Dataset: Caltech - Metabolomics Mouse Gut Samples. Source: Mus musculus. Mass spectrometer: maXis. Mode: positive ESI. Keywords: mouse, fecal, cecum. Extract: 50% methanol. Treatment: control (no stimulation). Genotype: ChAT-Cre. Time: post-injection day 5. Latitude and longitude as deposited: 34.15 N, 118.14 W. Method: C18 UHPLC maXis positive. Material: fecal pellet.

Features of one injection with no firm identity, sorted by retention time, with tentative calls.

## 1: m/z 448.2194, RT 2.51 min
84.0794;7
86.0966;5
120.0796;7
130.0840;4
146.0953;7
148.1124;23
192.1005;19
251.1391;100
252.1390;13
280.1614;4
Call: Fragments with one fitting formula: 146.0953 C10H12N+, 120.0796 C8H10N+, 84.0794 C5H10N+.

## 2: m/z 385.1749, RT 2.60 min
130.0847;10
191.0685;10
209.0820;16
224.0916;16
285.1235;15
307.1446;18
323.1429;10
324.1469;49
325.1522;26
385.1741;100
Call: Precursor loses C2H4O2 to 325.1522.

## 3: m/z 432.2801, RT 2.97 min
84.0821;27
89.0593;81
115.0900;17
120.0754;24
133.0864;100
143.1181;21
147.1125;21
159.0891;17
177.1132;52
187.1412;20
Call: Composition C18H42NO10+; not identified further. This scan alone may not settle the call.

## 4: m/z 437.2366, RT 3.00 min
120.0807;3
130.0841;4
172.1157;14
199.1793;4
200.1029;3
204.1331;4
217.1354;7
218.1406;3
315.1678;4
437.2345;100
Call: Fragments with one fitting formula: 120.0807 C8H10N+. Commonly read as 120.0807 (phenylalanine immonium), though other structures fit.

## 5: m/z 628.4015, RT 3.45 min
86.0970;64 = C5H12N+
130.0658;38
183.1106;43
185.1286;87 = C9H17N2O2+
204.0652;39 = C11H10NO3+
228.1350;100
270.1808;54 = C13H24N3O3+
412.2495;39 = C14H34N7O7+
569.3128;56
625.0358;45
Call: C29H54N7O8+; most likely C29H53N7O8 as [M+H]+. No structure assigned. Class: Carboxylic acids and derivatives. This scan alone may not settle the call.

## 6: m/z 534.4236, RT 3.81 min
112.1121;8 = C7H14N+
116.0704;6 = C5H10NO2+
120.0812;11 = C8H10N+
129.1002;8
156.0760;10 = C6H10N3O2+
446.3202;6
516.4144;6 = C31H54N3O3+ (loss of H2O)
517.3990;14 = C31H53N2O4+ (loss of NH3)
531.2751;5
534.4262;100 = precursor
Call: Ion formula probably C31H56N3O4+.

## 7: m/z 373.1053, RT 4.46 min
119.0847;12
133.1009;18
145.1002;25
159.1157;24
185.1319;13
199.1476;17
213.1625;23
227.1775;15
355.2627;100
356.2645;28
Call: Fragments with one fitting formula: 159.1157 C12H15+, 145.1002 C11H13+, 133.1009 C10H13+, 119.0847 C9H11+.

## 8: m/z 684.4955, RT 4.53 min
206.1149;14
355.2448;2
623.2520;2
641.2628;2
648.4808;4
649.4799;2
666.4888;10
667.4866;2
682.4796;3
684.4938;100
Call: C40H66N3O6+; most likely C40H65N3O6 as [M+H]+. No structure assigned.
